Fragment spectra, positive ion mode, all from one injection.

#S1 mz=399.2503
55.0545 309 C4H7+
57.0701 834 C4H9+ (*CCCC)
59.0492 94 C3H7O+
67.0542 60 C5H7+
69.0700 102 C5H9+
71.0855 80 C5H11+
81.0697 70 C6H9+
83.0854 373 C6H11+
85.1010 41 C6H13+
89.0596 46 C4H9O2+
95.0854 155 C7H11+
97.0648 195 C6H9O+
97.1011 56 C7H13+
98.9840 172 H4O4P+
101.0960 483 C6H13O+ (*CCOCCCC)
109.1012 98 C8H13+
115.0750 52 C6H11O2+
116.0709 47
124.9997 62 C2H6O4P+
142.1225 88
143.0103 168 C2H8O5P+
199.0729 999 C6H16O5P+
299.1615 465 C12H28O6P+ (*OP(=O)(OCCOCCCC)OCCOCCCC)
300.1655 40
309.2794 45
311.2932 132
372.2067 144
399.2505 70 C18H40O7P+ (precursor)
Assignment: Likely Tri(butoxyethyl)phosphate, CCCCOCCOP(=O)(OCCOCCCC)OCCOCCCC (C18H39O7P, [M+H]+). Eluted at 517 s.
Candidates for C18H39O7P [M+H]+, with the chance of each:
Tri(butoxyethyl)phosphate, CCCCOCCOP(=O)(OCCOCCCC)OCCOCCCC 0.77
none of these 0.23

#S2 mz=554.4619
57.0701 323 C4H9+
59.0494 65 C3H7O+
69.0700 48 C5H9+
71.0855 420 C5H11+
73.0286 44 C3H5O2+
73.0647 60 C4H9O+
81.0697 59 C6H9+
83.0854 70 C6H11+
85.1011 282 C6H13+
87.0440 82 C4H7O2+
89.0596 999
95.0856 34
97.1010 91 C7H13+
99.1171 40
107.0703 31
109.1015 35
117.0910 79 C6H13O2+
125.0960 31
130.0864 88
133.0858 528
177.1120 188
209.1176 38
221.1384 32
283.1752 33
299.2952 37
327.2005 105 C14H31O8+
343.3215 44
537.4365 155 C29H61O8+ (NH3 lost)
Assignment: [M+NH4]+ of C29H60O8; a weak lead is CCCCCCCCCCCCCCCOCCOCCOCCOCCOCCOCCOCCO or something close to it. Eluted at 495 s.
Candidates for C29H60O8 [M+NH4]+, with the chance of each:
CCCCCCCCCCCCCCCOCCOCCOCCOCCOCCOCCOCCO 0.64
none of these 0.36

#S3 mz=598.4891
57.0701 261 C4H9+
59.0494 56 C3H7O+
71.0855 301 C5H11+
73.0646 75 C4H9O+
81.0697 94 C6H9+
83.0855 122 C6H11+
85.1010 207 C6H13+
89.0596 999
95.0854 76 C7H11+
97.1012 83 C7H13+
130.0859 79
133.0858 625
174.9905 95
177.1118 229
189.0054 78
245.0313 78
263.0421 148
281.0529 56
286.0575 94
299.2938 57 C19H39O2+
301.0558 80
319.0680 308
342.0827 78
360.0919 83
371.2273 60 C16H35O9+
539.2890 98
557.2966 128
581.4636 128 C31H65O9+ (NH3 lost)
Assignment: [M+NH4]+ of C31H64O9; a weak lead is CCCCCCCCCCCCCCCOCCOCCOCCOCCOCCOCCOCCOCCO or something close to it. Eluted at 512 s.
Candidates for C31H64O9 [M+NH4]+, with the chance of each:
CCCCCCCCCCCCCCCOCCOCCOCCOCCOCCOCCOCCOCCO 0.40
none of these 0.60

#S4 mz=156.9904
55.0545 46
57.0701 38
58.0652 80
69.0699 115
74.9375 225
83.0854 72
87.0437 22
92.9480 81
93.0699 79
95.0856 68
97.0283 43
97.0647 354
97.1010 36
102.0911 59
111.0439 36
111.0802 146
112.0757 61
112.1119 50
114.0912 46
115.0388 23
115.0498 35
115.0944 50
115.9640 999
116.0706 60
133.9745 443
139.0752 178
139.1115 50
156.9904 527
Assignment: Unknown. Eluted at 505 s.

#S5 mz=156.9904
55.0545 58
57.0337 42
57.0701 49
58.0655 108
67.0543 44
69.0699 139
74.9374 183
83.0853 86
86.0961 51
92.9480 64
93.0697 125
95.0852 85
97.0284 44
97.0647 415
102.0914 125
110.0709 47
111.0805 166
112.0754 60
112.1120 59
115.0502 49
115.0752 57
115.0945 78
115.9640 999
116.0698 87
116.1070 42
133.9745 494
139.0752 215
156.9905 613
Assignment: Not annotated. Eluted at 517 s.

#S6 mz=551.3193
57.0701 125 C4H9+
67.0543 26 C5H7+
69.0699 61 C5H9+
71.0491 26 C4H7O+
71.0855 96 C5H11+
81.0698 75 C6H9+
85.1011 55 C6H13+
89.0596 111 C4H9O2+
95.0854 81 C7H11+
99.0438 29 C5H7O2+
105.0698 47 C8H9+
107.0855 26 C8H11+
109.1013 94 C8H13+
127.1116 97 C8H15O+
133.0856 61 C6H13O3+
143.0699 53 C7H11O3+
147.1165 49 C11H15+
161.1326 55 C12H17+
173.0809 118 C8H13O4+
298.3471 76
305.1593 51 C14H25O7+
389.2840 28
449.2480 51
471.3661 116
477.2453 74 C24H38NaO8+ (C4H10O lost)
495.2560 51 C24H40NaO9+ (C4H8 lost)
533.4010 106
551.3201 999 C28H48NaO9+ (precursor)
Assignment: Best ion formula, uncertain: C28H48NaO9+. A better scan would help confirm this. Eluted at 520 s.

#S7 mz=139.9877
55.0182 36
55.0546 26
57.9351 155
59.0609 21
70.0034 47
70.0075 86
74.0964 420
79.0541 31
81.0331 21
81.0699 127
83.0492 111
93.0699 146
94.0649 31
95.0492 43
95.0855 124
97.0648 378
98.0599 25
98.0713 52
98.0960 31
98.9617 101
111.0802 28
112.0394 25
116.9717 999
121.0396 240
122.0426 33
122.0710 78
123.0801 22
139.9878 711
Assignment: Reads as inorganic or metal-containing ion. A better scan would help confirm this. Eluted at 492 s.

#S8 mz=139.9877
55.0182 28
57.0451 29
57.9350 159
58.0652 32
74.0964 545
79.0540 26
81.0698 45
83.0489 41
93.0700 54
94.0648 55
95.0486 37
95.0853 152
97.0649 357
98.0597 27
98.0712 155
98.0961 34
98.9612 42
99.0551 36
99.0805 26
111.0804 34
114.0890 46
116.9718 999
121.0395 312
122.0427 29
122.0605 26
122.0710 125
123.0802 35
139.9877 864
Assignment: Reads as inorganic or metal-containing ion. A better scan would help confirm this. Eluted at 515 s.

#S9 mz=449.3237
57.0701 110 C4H9+
69.0698 26 C5H9+
71.0855 138 C5H11+
73.0646 19 C4H9O+
81.0698 18 C6H9+
83.0854 24 C6H11+
85.1011 85 C6H13+
87.0436 9
89.0596 390
95.0852 17 C7H11+
97.1011 16 C7H13+
107.0704 9
109.1009 9
130.0860 40
133.0857 166
141.1277 8
151.0963 19 C6H15O4+
177.1120 34
195.1224 20 C8H19O5+
239.1485 47
283.2625 45 C18H35O2+ (C7H11NaO3 lost)
369.2971 21 C20H42NaO4+ (C5H4O lost)
449.3232 999 C25H46NaO5+ (precursor)
Assignment: Best ion formula, uncertain: C25H46NaO5+. Eluted at 512 s.

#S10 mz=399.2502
55.0545 330 C4H7+
57.0701 821 C4H9+ (*CCCC)
59.0494 66 C3H7O+
67.0544 58 C5H7+
69.0700 64 C5H9+
71.0856 72 C5H11+
81.0698 80 C6H9+
83.0854 410 C6H11+
95.0490 67 C6H7O+
95.0856 129 C7H11+
98.9841 195 H4O4P+
101.0961 522 C6H13O+ (*CCOCCCC)
107.0855 57 C8H11+
109.1011 107 C8H13+
115.9642 58
123.1168 76 C9H15+
124.9998 73 C2H6O4P+
142.1224 112
143.0104 201 C2H8O5P+
145.1012 74 C11H13+
147.1166 95 C11H15+
199.0729 999 C6H16O5P+
299.1614 514 C12H28O6P+ (*OP(=O)(OCCOCCCC)OCCOCCCC)
311.2946 161
353.3196 138
372.2065 169
381.3129 60
399.2512 82 C18H40O7P+ (precursor)
Assignment: Likely Tri(butoxyethyl)phosphate, CCCCOCCOP(=O)(OCCOCCCC)OCCOCCCC (C18H39O7P, [M+H]+). Likely class: Organic phosphoric acids and derivatives. Eluted at 529 s.
Candidates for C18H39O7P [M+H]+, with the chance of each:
Tri(butoxyethyl)phosphate, CCCCOCCOP(=O)(OCCOCCCC)OCCOCCCC 0.77
none of these 0.23

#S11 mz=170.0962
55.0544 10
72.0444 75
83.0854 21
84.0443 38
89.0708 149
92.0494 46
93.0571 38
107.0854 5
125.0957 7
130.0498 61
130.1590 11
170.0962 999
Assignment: The ion is C12H12N+. Eluted at 529 s.

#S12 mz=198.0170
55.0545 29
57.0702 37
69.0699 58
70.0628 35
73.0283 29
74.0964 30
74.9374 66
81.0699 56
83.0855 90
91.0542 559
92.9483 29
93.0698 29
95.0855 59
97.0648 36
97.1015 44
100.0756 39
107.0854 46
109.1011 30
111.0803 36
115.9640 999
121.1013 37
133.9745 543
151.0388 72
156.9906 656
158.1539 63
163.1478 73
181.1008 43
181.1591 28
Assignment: Unknown. Eluted at 524 s.

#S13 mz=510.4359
55.0546 33
57.0701 462 C4H9+
59.0494 47 C3H7O+
69.0699 71 C5H9+
71.0855 533 C5H11+
73.0284 108 C3H5O2+
73.0648 85 C4H9O+
81.0698 67 C6H9+
83.0854 99 C6H11+
85.1011 334 C6H13+
87.0440 61 C4H7O2+
89.0596 999
95.0855 57 C7H11+
97.1012 92 C7H13+
99.1166 67 C7H15+
107.0855 40 C8H11+
109.1012 34
111.1167 73 C8H15+
117.0911 51 C6H13O2+
130.0864 79
133.0858 519
169.1946 36
175.1325 35
177.1119 161
283.1745 165 C12H27O7+
299.2947 31
301.2723 74
493.4096 190 C27H57O7+ (NH3 lost)
Assignment: [M+NH4]+ of C27H56O7; a weak lead is CCCCCCCCCCCCCCCOCCOCCOCCOCCOCCOCCO or something close to it. Eluted at 494 s.
Candidates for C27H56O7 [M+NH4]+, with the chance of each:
CCCCCCCCCCCCCCCOCCOCCOCCOCCOCCOCCO 0.62
none of these 0.38

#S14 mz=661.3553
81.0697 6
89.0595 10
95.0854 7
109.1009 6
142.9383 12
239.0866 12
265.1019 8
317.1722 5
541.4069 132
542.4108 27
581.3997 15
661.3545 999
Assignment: Neutral losses: SO3 to 581.3997. Fragments with one fitting formula: 95.0854 C7H11+, 89.0595 C4H9O2+. Eluted at 490 s.

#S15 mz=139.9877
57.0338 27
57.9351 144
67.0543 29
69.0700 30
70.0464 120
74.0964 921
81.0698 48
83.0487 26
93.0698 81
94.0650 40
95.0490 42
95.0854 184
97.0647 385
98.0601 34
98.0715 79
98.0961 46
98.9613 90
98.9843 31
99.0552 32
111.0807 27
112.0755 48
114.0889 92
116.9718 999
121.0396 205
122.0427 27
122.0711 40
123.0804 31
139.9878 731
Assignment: Reads as inorganic or metal-containing ion. A better scan would help confirm this. Eluted at 504 s.

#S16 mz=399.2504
55.0545 327 C4H7+
57.0701 808 C4H9+ (*CCCC)
59.0494 71 C3H7O+
67.0543 117 C5H7+
69.0699 78 C5H9+
71.0856 104 C5H11+
81.0698 134 C6H9+
83.0854 401 C6H11+
93.0698 66 C7H9+
95.0854 160 C7H11+
97.1013 93 C7H13+
98.9842 132 H4O4P+
101.0960 443 C6H13O+ (*CCOCCCC)
107.0856 68 C8H11+
109.1010 191 C8H13+
121.1012 63 C9H13+
125.0959 60 C8H13O+
142.1222 81
143.0102 160 C2H8O5P+
145.1012 65 C11H13+
147.1165 90 C11H15+
199.0728 999 C6H16O5P+
299.1614 437 C12H28O6P+ (*OP(=O)(OCCOCCCC)OCCOCCCC)
311.2951 179
353.3183 107
372.2056 125
381.3152 76
399.2491 110 C18H40O7P+ (precursor)
Assignment: Likely Tri(butoxyethyl)phosphate, CCCCOCCOP(=O)(OCCOCCCC)OCCOCCCC (C18H39O7P, [M+H]+). Eluted at 494 s.
Candidates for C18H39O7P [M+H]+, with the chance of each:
Tri(butoxyethyl)phosphate, CCCCOCCOP(=O)(OCCOCCCC)OCCOCCCC 0.76
none of these 0.24

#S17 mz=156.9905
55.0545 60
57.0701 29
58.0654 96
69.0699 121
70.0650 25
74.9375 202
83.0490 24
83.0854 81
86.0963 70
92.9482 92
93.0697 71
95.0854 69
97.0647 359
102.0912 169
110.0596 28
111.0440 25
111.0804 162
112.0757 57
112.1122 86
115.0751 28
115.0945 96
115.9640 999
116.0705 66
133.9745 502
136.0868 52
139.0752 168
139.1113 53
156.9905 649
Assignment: Reads as inorganic or metal-containing ion. A better scan would help confirm this. Eluted at 528 s.

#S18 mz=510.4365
55.0545 91 C4H7+
57.0701 340 C4H9+
69.0698 128 C5H9+
71.0855 321 C5H11+
81.0698 158 C6H9+
83.0854 128 C6H11+
85.1011 241 C6H13+
89.0596 999
95.0491 68 C6H7O+
95.0855 193 C7H11+
97.1011 245 C7H13+
107.0855 133 C8H11+
109.1009 90 C8H13+
119.0853 84 C9H11+
121.1009 79 C9H13+
125.0958 158 C8H13O+
130.0861 75
133.0857 592
135.1166 93 C10H15+
177.1120 161
189.1121 118 C9H17O4+
189.1632 86 C14H21+
201.1638 84 C15H21+
209.1167 74 C12H17O3+
227.1276 73 C12H19O4+
283.1754 146 C12H27O7+
451.3568 106
493.4101 169 C27H57O7+ (NH3 lost)
Assignment: [M+NH4]+ of C27H56O7; a weak lead is CCCCCCCCCCCCCCCOCCOCCOCCOCCOCCOCCO or something close to it. Eluted at 517 s.
Candidates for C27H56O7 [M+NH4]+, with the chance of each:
CCCCCCCCCCCCCCCOCCOCCOCCOCCOCCOCCO 0.33
none of these 0.67

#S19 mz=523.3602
57.0701 40 C4H9+
69.0700 9 C5H9+
70.0123 27
71.0856 29 C5H11+
81.0696 31 C6H9+
83.0856 8 C6H11+
85.1012 26 C6H13+
87.0439 8 C4H7O2+
89.0597 30
93.0700 20 C7H9+
95.0854 23 C7H11+
97.1013 9 C7H13+
107.0855 10 C8H11+
109.1012 9 C8H13+
123.0415 25 C5H8NaO2+
125.0964 9 C8H13O+
133.0856 8
184.0731 9 C9H12O4+•
211.0941 51 C9H16NaO4+
267.1202 18 C12H20NaO5+
311.2931 9 C20H39O2+
313.2738 19 C19H37O3+
441.3543 19 C24H50NaO5+ (C4H2O2 lost)
442.3588 51
443.3609 10
463.3039 26 C25H44NaO6+ (C3H8O lost)
505.3497 24 C28H50NaO6+ (H2O lost)
523.3599 999 C28H52NaO7+ (precursor)
Assignment: Best ion formula, uncertain: C28H52NaO7+. Eluted at 522 s.

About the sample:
Source given for the study: built environment
Instrument: Q Exactive
Preparation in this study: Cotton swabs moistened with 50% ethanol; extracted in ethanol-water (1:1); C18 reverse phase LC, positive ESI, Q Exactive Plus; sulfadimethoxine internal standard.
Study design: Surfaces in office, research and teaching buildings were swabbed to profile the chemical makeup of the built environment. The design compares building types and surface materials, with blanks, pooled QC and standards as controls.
Sample metadata: material: glass surface swab; method: C18 positive ESI Q Exactive Plus; setting: research building; surface location: core_class_touchscreen; extract: 50% ethanol
Project: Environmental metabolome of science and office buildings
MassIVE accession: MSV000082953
